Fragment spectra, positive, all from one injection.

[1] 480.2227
[85.0290, 56] C4H5O2+
[107.0494, 48] C7H7O+
[159.0805, 44] C11H11O+
[225.0910, 210] C15H13O2+
[227.1068, 108] C15H15O2+
[239.1072, 61] C16H15O2+
[253.1220, 342] C17H17O2+
[271.1327, 999] C17H19O3+
What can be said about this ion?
Ion C24H34NO9+, likely [M+NH4]+ of C24H30O9; structure open. Estimated probability 0.86. RT 4.7 min.
Structure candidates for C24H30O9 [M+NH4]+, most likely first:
OCCCc1ccc2c(c1)C(CO)C(c1ccc(OC3OC(CO)C(O)C(O)C3O)cc1)O2 9%
OCCCc1ccc2c(c1)C(COC1OC(CO)C(O)C(O)C1O)C(c1ccc(O)cc1)O2 (in silico) 5%
other 86%

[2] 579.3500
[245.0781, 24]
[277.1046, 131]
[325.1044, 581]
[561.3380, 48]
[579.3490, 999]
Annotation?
Unassigned. RT 4.9 min.

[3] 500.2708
[69.0706, 739] C5H9+
[73.0291, 67] C3H5O2+
[85.0289, 61] C4H5O2+
[97.0288, 78] C5H5O2+
[103.0758, 43] C5H11O2+
[115.0389, 51] C5H7O3+
[127.0391, 42] C6H7O3+
[133.0497, 64] C5H9O4+
[145.0493, 97] C6H9O4+
[163.0387, 40] C9H7O3+
[171.1379, 999] C10H19O2+
[189.1483, 110] C10H21O3+
[334.1039, 45]
[334.1406, 70]
Which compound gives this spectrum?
Ion C21H42NO12+, likely [M+NH4]+ of C21H38O12; structure open. Estimated probability 0.72. RT 4.9 min.
Structure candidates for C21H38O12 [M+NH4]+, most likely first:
COC(=O)CCCCCCCCOC1OC(CO)C(O)C(O)C1OC1OCC(O)C(O)C1O 14%
CC(C)CC(=O)OCCC(C)(C)OC1OC(COC2OCC(O)C(O)C2O)C(O)C(O)C1O 8%
other 78%

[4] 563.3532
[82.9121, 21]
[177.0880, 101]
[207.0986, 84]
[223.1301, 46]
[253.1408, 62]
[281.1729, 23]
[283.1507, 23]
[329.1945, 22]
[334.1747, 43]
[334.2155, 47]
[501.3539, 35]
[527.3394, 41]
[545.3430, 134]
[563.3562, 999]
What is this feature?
Ranked ion formulas (unconfirmed): C30H52NaO8+ 0.68. If right, neutral C30H52O8, [M+Na]+. Assuming C30H52NaO8+: assigned ions: 545.3430 C30H50NaO7+, 501.3539 C29H50NaO5+, 283.1507 C13H24NaO5+, 281.1729 C14H26NaO4+, 253.1408 C12H22NaO4+, 223.1301 C11H20NaO3+, 207.0986 C10H16NaO3+, 177.0880 C9H14NaO2+. Losses from the precursor: H2O to 545.3430. RT 5.8 min.

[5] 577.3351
[114.0443, 24]
[189.9162, 21]
[334.2716, 100]
[347.2192, 41] C19H32NaO4+
[512.9479, 28]
[515.3381, 57]
[551.2181, 24]
[559.3229, 159] C30H48NaO8+ loss of H2O
[577.3340, 999] C30H50NaO9+ precursor
Identity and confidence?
Best ion formula, uncertain: C30H50NaO9+. Estimated probability 0.52. RT 6.5 min.

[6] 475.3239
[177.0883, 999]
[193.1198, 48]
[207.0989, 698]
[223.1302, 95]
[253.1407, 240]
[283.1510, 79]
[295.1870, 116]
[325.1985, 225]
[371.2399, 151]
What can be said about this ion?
Not annotated. RT 7.4 min.

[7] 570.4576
[57.0707, 355] C4H9+
[71.0862, 403] C5H11+
[73.0655, 81] C4H9O+
[85.1017, 362] C6H13+
[89.0602, 999] C4H9O2+
[99.1171, 92] C7H15+
[113.1328, 65] C8H17+
[117.0911, 68] C6H13O2+
[133.0860, 935] C6H13O3+
[177.1121, 351] C8H17O4+
[221.1384, 83] C10H21O5+
[371.2276, 139] C16H35O9+
[553.4310, 187] C29H61O9+ loss of NH3
[570.4597, 118] C29H64NO9+ precursor
Which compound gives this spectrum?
[M+NH4]+ of C29H60O9; a weak lead is CCCCCCCCCCCCCOCCOCCOCCOCCOCCOCCOCCOCCO or something close to it. Estimated probability 0.52. RT 7.9 min.
Structure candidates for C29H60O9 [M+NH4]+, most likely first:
CCCCCCCCCCCCCOCCOCCOCCOCCOCCOCCOCCOCCO 41%
CC(C)CCCCCCCCCCOCCOCCOCCOCCOCCOCCOCCOCCO 10%
other 49%

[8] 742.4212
[69.0342, 131] C4H5O+
[85.0289, 172] C4H5O2+
[97.0288, 502] C5H5O2+
[127.0391, 371] C6H7O3+
[145.0495, 952] C6H9O4+
[184.0733, 105] C9H12O4+•
[275.2734, 163] C20H35+
[293.2837, 999] C20H37O+
[311.2943, 371] C20H39O2+
[383.2931, 111] C26H39O2+
[401.3054, 243] C26H41O3+
[419.3156, 261]
[437.3262, 286] C26H45O5+
[455.3368, 376] C26H47O6+
What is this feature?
Ion C34H64NO16+, likely [M+NH4]+ of C34H60O16; structure open. Estimated probability 0.77. RT 7.9 min.

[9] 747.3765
[184.0734, 52]
[203.0522, 54] C6H12NaO6+
[495.3278, 122] C26H48NaO7+
[513.3398, 47] C26H50NaO8+
[657.3816, 999] C32H58NaO12+ loss of C2H2O4
[675.3925, 539]
[703.3864, 129] C33H60NaO14+ loss of CO2
[747.3668, 87]
Best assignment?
Ion C34H60NaO16+, likely [M+Na]+ of C34H60O16; structure open. Another ion of the same compound would help confirm this. Estimated probability 0.72. RT 7.9 min.

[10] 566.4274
[86.0969, 378] C5H12N+
[199.1805, 310] C11H23N2O+
[227.1752, 999] C12H23N2O2+
[267.2428, 71] C16H31N2O+
[295.2378, 200] C17H31N2O2+
[340.2593, 890] C18H34N3O3+
[408.3216, 116] C23H42N3O3+
[425.3485, 169] C23H45N4O3+
[453.3434, 303] C24H45N4O4+
[538.4327, 43] C29H56N5O4+ loss of CO
Best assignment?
[M+H]+ of C30H55N5O5; a weak lead is Viscumamide, CCC(C)C1NC(=O)C(CC(C)C)NC(=O)C(C(C)CC)NC(=O)C(CC(C)C)NC(=O)C(CC(C)C)NC1=O or something close to it. Estimated probability 0.51. RT 8.0 min.
Structure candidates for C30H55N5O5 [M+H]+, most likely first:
CC(C)CC1NC(=O)C(CC(C)C)NC(=O)C(CC(C)C)NC(=O)C(CC(C)C)NC(=O)C(CC(C)C)NC1=O 19%
Viscumamide, CCC(C)C1NC(=O)C(CC(C)C)NC(=O)C(C(C)CC)NC(=O)C(CC(C)C)NC(=O)C(CC(C)C)NC1=O 13%
Clavatustide C, CCC(C)C1NC(=O)C(CC(C)C)NC(=O)C(CC(C)C)NC(=O)C(CC(C)C)NC(=O)C(C(C)CC)NC1=O 7%
Cyclo-(L-Ile-Leu-Leu-Leu-Leu), CCC(C)C1NC(=O)C(CC(C)C)NC(=O)C(CC(C)C)NC(=O)C(CC(C)C)NC(=O)C(CC(C)C)NC1=O 7%
other 54%

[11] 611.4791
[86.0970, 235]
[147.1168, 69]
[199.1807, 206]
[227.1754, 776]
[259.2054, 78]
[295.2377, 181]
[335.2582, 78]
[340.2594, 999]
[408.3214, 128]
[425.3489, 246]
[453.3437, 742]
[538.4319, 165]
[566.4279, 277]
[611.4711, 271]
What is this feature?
Low-mass fragments fit 147.1168 C11H15+, 86.0970 C5H12N+. Possible markers: 86.0970 (leucine or isoleucine immonium). RT 8.0 min.

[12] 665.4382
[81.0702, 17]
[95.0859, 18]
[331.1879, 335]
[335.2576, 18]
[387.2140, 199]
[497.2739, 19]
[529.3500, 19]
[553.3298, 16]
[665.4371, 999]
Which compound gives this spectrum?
Low-mass fragments fit 95.0859 C7H11+, 81.0702 C6H9+. RT 8.0 min.

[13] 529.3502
[467.3494, 210] C29H48NaO3+ loss of CH2O3
[511.3391, 255] C30H48NaO5+ loss of H2O
[529.3495, 999] C30H50NaO6+ precursor
Which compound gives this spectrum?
Ion C30H50NaO6+, likely [M+Na]+ of C30H50O6; structure open. This scan alone may not settle the call. Estimated probability 0.89. RT 8.1 min.

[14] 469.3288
[95.0858, 31] C7H11+
[169.0840, 19] C7H14NaO3+
[171.0047, 20]
[189.0163, 65] C8H6NaO4+
[191.1068, 26] C12H15O2+
[278.1120, 49]
[279.1201, 188]
[321.1090, 69]
[322.1154, 19]
[323.1256, 25]
[329.1720, 184] C18H26NaO4+
[395.1826, 19]
[451.3187, 37] C28H44NaO3+ loss of H2O
[469.3276, 999] C28H46NaO4+ precursor
Annotation?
Best ion formula, uncertain: C28H46NaO4+. Class: Benzene and substituted derivatives. Estimated probability 0.69. RT 8.1 min.
Structure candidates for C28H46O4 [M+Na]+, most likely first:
bis(2-propylheptyl) benzene-1,2-dicarboxylate, CCCCCC(CCC)COC(=O)c1ccccc1C(=O)OCC(CCC)CCCCC 5%
bis(5-methyl-2-propan-2-ylhexyl) benzene-1,2-dicarboxylate, CC(C)CCC(COC(=O)c1ccccc1C(=O)OCC(CCC(C)C)C(C)C)C(C)C 4%
bis(3-ethyl-2-methylheptan-2-yl) benzene-1,2-dicarboxylate, CCCCC(CC)C(C)(C)OC(=O)c1ccccc1C(=O)OC(C)(C)C(CC)CCCC 4%
other 87%

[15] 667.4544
[133.0648, 29] C9H9O+
[135.0805, 207] C9H11O+
[136.0839, 53]
[173.0959, 56] C12H13O+
[174.0995, 24]
[191.1067, 77] C12H15O2+
[192.1098, 35]
[209.1172, 31] C12H17O3+
[325.1793, 21]
[326.1840, 22]
[333.2034, 293] C18H30NaO4+
[335.2579, 21] C21H35O3+
[389.2297, 170] C21H34NaO5+
[667.4513, 999] C39H64NaO7+ precursor
Annotation?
Best ion formula, uncertain: C39H64NaO7+. RT 8.3 min.

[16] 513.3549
[451.3543, 178] C29H48NaO2+ loss of CH2O3
[495.3443, 442] C30H48NaO4+ loss of H2O
[513.3551, 999] C30H50NaO5+ precursor
Annotation?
Ion formula C30H50NaO5+; adduct and structure open. This scan alone may not settle the call. Estimated probability 0.94. RT 8.4 min.

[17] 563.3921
[81.0702, 6] C6H9+
[83.0861, 6] C6H11+
[109.1013, 5] C8H13+
[223.1280, 6]
[251.1252, 111] C12H20NaO4+
[285.1700, 7] C15H25O5+
[302.9720, 5]
[307.1513, 125] C15H24NaO5+
[313.2735, 35] C19H37O3+
[563.3917, 999] C31H56NaO7+ precursor
Best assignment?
Best ion formula, uncertain: C31H56NaO7+. RT 8.4 min.

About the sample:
Sample origin: Rhus copallinum
Acquired on: Orbitrap Fusion
This injection: material: stem; setting: botanical garden, adult live plants
Dataset: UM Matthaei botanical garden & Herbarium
